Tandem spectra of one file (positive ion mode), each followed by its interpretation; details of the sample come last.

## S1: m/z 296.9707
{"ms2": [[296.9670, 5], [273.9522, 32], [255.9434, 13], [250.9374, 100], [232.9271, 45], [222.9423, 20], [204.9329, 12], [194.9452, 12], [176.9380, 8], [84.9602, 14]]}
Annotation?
Reads as inorganic or metal-containing ion. Estimated probability 0.80. RT = 9.1 min

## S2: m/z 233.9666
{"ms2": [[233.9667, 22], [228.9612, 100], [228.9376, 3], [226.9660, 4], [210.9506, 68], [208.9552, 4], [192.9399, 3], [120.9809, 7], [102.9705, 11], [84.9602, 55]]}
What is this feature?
Reads as inorganic or metal-containing ion. Estimated probability 0.80. RT = 8.8 min

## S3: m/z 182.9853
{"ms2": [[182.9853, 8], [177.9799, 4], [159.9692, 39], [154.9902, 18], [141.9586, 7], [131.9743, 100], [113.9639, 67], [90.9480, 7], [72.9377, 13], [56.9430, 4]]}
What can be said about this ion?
Reads as inorganic or metal-containing ion. Estimated probability 0.80. RT = 9.4 min

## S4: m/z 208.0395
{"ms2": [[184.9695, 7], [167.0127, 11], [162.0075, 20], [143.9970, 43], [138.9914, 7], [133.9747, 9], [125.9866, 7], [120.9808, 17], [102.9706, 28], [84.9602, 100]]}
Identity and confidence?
Likely calcium adduct ion: CaC7H10N3O2+. Estimated probability 0.80. RT = 10.2 min

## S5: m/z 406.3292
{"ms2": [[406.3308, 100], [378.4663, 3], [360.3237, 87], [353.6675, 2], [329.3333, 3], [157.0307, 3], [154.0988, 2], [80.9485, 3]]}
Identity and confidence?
Ion formula probably C23H45NNaO3+. This scan alone may not settle the call. Estimated probability 0.73. RT = 9.4 min.
Peaks:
406.3308 C23H45NNaO3+ (precursor)
360.3237 C22H43NNaO+ loss of CH2O2

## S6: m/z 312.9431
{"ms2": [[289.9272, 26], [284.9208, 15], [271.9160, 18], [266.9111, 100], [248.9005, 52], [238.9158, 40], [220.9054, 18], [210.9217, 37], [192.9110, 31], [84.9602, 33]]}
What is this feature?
Reads as inorganic or metal-containing ion. Estimated probability 0.80. RT = 9.7 min

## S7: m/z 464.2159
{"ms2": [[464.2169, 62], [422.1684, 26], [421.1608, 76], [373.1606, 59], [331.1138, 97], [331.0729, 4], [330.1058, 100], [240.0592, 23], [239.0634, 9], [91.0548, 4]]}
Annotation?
C30H30N3S+; most likely C30H29N3S as [M+H]+. No structure assigned. RT = 9.8 min

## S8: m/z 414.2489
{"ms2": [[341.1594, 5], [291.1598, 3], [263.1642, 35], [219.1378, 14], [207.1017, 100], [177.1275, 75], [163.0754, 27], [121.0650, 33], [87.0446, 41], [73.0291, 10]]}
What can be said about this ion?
C21H36NO7+; most likely C21H32O7 as [M+NH4]+. No structure assigned. Class: Benzene and substituted derivatives. Estimated probability 0.86. RT = 9.5 min.
Peaks:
263.1642 C16H23O3+ loss of C5H13NO4
219.1378 C14H19O2+ loss of C7H17NO5
207.1017 C12H15O3+
177.1275 C12H17O+
163.0754 C10H11O2+
121.0650 C8H9O+
87.0446 C4H7O2+
73.0291 C3H5O2+

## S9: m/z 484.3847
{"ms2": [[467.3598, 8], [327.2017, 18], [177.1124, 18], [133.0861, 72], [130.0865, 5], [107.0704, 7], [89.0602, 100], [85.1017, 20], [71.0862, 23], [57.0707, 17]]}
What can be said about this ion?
Tentatively CCCCCCCCCCOCCOCCOCCOCCOCCOCCOCCO or a related isomer (C24H50O8, [M+NH4]+). Class: Organooxygen compounds. Estimated probability 0.66. RT = 10.3 min.
Structure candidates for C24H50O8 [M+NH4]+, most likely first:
CCCCCCCCCCOCCOCCOCCOCCOCCOCCOCCO 0.66
something else 0.34
Peaks:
467.3598 C24H51O8+ loss of NH3
327.2017 C14H31O8+ loss of C10H23N
177.1124 C8H17O4+
133.0861 C6H13O3+
107.0704 C4H11O3+
89.0602 C4H9O2+
85.1017 C6H13+
71.0862 C5H11+
57.0707 C4H9+

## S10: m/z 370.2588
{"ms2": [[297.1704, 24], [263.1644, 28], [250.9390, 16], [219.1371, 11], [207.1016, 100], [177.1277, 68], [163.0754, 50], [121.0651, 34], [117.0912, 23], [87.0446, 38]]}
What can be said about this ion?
C20H36NO5+; most likely C20H32O5 as [M+NH4]+. No structure assigned. Estimated probability 0.99. RT = 9.9 min.
Structure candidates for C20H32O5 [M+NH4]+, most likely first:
CCOCCOCCOC(=O)CCc1cc(C)c(O)c(C(C)(C)C)c1 (in silico) 0.11
something else 0.89
Peaks:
297.1704 C16H25O5+ loss of C4H11N
177.1277 C12H17O+ loss of C8H19NO4
163.0754 C10H11O2+
121.0651 C8H9O+
117.0912 C6H13O2+
87.0446 C4H7O2+

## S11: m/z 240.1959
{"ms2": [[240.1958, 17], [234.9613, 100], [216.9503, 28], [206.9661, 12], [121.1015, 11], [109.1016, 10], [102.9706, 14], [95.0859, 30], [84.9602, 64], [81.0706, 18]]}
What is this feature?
Ion formula probably C14H26NO2+. Much of the strong signal is not assigned to this ion. RT = 8.8 min

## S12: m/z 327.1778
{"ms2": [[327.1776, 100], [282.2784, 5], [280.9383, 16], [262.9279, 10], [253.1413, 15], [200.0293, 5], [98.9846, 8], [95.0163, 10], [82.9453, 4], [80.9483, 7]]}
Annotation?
Ion formula probably C15H28NaO6+. Another ion of the same compound would help confirm this. RT = 9.4 min

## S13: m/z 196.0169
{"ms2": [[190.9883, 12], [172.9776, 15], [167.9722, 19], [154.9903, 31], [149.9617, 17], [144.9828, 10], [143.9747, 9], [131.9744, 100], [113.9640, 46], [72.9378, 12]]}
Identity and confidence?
Reads as inorganic or metal-containing ion. Estimated probability 0.80. RT = 10.1 min

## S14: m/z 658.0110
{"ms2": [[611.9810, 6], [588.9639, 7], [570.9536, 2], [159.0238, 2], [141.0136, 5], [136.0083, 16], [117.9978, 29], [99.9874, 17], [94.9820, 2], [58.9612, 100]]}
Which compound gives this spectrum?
Reads as inorganic or metal-containing ion. Estimated probability 0.80. RT = 9.0 min

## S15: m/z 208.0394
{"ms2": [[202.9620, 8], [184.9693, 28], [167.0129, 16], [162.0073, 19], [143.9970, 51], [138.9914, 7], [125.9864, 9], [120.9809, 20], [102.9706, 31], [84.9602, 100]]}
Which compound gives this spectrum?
Reads as inorganic or metal-containing ion. Estimated probability 0.80. RT = 9.4 min

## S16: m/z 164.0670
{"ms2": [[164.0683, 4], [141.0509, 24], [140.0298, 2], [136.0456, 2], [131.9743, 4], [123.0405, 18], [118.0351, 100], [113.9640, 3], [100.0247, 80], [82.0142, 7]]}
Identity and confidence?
Likely magnesium adduct ion: MgC6H10N3O+. Estimated probability 0.65. RT = 9.2 min

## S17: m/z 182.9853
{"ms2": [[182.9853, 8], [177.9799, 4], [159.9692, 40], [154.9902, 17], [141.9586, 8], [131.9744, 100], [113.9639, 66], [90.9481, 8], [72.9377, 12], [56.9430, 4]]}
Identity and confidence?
Reads as inorganic or metal-containing ion. Estimated probability 0.80. RT = 9.1 min

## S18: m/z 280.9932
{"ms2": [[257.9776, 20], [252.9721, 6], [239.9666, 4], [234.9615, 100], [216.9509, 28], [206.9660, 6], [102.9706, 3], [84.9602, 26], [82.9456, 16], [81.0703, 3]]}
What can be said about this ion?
Reads as inorganic or metal-containing ion. Estimated probability 0.80. RT = 9.1 min

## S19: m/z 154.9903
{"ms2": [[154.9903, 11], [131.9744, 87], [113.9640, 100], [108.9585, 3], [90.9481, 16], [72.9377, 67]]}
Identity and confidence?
Reads as inorganic or metal-containing ion. Estimated probability 0.80. RT = 9.1 min

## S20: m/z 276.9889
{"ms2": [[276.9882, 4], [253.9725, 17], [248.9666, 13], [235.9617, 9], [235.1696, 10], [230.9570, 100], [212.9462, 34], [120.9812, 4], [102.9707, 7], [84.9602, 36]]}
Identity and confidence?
Reads as inorganic or metal-containing ion. Estimated probability 0.80. RT = 9.1 min

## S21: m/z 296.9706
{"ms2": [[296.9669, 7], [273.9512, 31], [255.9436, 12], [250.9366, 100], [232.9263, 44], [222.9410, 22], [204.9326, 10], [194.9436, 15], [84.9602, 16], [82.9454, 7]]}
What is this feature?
Reads as inorganic or metal-containing ion. Estimated probability 0.80. RT = 9.7 min

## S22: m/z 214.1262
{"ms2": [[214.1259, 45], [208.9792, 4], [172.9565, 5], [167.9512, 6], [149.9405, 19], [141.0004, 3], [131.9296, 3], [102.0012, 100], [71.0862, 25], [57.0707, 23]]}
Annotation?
[M+H]+ of C11H19NOS, probably Octhilinone, CCCCCCCCn1sccc1=O. Estimated probability 0.70. RT = 9.2 min.
Structure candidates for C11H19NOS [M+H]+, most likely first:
Octhilinone, CCCCCCCCn1sccc1=O 0.70
something else 0.30
Peaks:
214.1259 C11H20NOS+ (precursor)
102.0012 C3H4NOS+ loss of C8H16
71.0862 C5H11+ (*CCCCC)
57.0707 C4H9+ (*CCCC)

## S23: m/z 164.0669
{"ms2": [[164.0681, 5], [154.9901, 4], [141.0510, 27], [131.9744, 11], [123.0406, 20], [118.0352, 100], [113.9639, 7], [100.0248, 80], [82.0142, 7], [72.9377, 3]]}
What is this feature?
Likely magnesium adduct ion: MgC6H10N3O+. Estimated probability 0.65. RT = 9.8 min

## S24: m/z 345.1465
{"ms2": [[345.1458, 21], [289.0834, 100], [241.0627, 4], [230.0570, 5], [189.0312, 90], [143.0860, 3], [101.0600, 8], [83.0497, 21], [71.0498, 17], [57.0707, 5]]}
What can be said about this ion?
Ion formula probably C18H26KO4+. Another ion of the same compound would help confirm this. Estimated probability 0.55. RT = 9.3 min.
Peaks:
345.1458 C18H26KO4+ (precursor)
189.0312 C9H10KO2+ loss of C9H16O2
101.0600 C5H9O2+
83.0497 C5H7O+
71.0498 C4H7O+
57.0707 C4H9+

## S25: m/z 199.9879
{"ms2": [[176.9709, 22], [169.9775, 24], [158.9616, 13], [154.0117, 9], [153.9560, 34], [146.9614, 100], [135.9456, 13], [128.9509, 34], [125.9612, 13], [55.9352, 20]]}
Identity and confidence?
Reads as inorganic or metal-containing ion. Estimated probability 0.80. RT = 9.5 min

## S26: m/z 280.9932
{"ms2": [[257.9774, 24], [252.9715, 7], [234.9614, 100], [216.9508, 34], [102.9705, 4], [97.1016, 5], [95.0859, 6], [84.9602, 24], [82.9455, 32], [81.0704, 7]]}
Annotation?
Reads as inorganic or metal-containing ion. Estimated probability 0.80. RT = 9.8 min

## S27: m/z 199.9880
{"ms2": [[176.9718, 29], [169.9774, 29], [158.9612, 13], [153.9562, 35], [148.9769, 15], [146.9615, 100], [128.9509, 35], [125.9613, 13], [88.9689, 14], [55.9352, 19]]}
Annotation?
Reads as inorganic or metal-containing ion. Estimated probability 0.80. RT = 10.2 min

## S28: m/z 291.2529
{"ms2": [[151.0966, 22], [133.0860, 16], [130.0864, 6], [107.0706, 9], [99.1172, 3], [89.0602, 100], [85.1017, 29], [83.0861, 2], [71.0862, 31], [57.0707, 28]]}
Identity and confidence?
Tentatively 2-[2-(2-decoxyethoxy)ethoxy]ethanol, CCCCCCCCCCOCCOCCOCCO or a related isomer (C16H34O4, [M+H]+). Class: Organooxygen compounds. Estimated probability 0.54. RT = 10.3 min.
Structure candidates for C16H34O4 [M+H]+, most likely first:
2-[2-(2-decoxyethoxy)ethoxy]ethanol, CCCCCCCCCCOCCOCCOCCO 0.54
2-[2-(2-decan-2-yloxyethoxy)ethoxy]ethanol, CCCCCCCCC(C)OCCOCCOCCO 0.04
something else 0.42
Peaks:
151.0966 C6H15O4+ loss of C10H20
107.0706 C4H11O3+ loss of C12H24O
85.1017 C6H13+
71.0862 C5H11+
57.0707 C4H9+

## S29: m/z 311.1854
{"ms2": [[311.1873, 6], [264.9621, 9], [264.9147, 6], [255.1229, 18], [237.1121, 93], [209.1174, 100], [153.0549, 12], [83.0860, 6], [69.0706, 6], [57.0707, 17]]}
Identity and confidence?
C17H27O5+; most likely C17H26O5 as [M+H]+. No structure assigned. Estimated probability 0.86. RT = 9.0 min.
Peaks:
311.1873 C17H27O5+ (precursor)
255.1229 C13H19O5+ loss of C4H8
237.1121 C13H17O4+ loss of C4H10O
209.1174 C12H17O3+ loss of C5H10O2
153.0549 C8H9O3+ loss of C9H18O2
83.0860 C6H11+
69.0706 C5H9+
57.0707 C4H9+

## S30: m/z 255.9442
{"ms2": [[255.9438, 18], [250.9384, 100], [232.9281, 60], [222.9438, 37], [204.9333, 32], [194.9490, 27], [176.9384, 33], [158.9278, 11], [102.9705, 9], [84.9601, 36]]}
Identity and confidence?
Reads as inorganic or metal-containing ion. Estimated probability 0.80. RT = 9.2 min

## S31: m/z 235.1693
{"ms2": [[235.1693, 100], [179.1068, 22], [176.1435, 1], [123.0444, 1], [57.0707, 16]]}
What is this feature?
Tentatively 3,5-Ditert-butyl-4-hydroxybenzaldehyde, CC(C)(C)c1cc(C=O)cc(C(C)(C)C)c1O (C15H22O2, [M+H]+). Estimated probability 0.68. RT = 10.2 min.
Structure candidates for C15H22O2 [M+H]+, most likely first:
3,5-Ditert-butyl-4-hydroxybenzaldehyde, CC(C)(C)c1cc(C=O)cc(C(C)(C)C)c1O 0.68
3,5-Di-tert-butylsalicylaldehyde, CC(C)(C)c1cc(C=O)c(O)c(C(C)(C)C)c1 0.06
something else 0.26
Peaks:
235.1693 C15H23O2+ (precursor)
179.1068 C11H15O2+ loss of C4H8
123.0444 C7H7O2+ loss of C8H16
57.0707 C4H9+ loss of C11H14O2

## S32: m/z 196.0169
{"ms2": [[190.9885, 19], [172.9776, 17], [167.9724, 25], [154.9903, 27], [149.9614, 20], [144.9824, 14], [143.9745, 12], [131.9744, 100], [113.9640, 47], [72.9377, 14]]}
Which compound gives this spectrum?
Reads as inorganic or metal-containing ion. Estimated probability 0.80. RT = 9.2 min

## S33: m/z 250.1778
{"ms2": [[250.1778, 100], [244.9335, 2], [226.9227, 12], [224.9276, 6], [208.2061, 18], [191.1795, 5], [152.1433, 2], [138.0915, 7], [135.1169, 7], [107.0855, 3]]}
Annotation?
Composition C13H25NNaO2+; not identified further. Another ion of the same compound would help confirm this. RT = 9.1 min

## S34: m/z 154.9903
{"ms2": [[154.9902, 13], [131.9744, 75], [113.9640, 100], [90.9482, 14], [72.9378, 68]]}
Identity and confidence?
Reads as inorganic or metal-containing ion. Estimated probability 0.80. RT = 10.0 min

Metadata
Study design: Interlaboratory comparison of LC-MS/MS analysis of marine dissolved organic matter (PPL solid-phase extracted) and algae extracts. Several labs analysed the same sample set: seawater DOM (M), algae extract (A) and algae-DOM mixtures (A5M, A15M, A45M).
Run details: run type: blank; method: laboratory 7
Study: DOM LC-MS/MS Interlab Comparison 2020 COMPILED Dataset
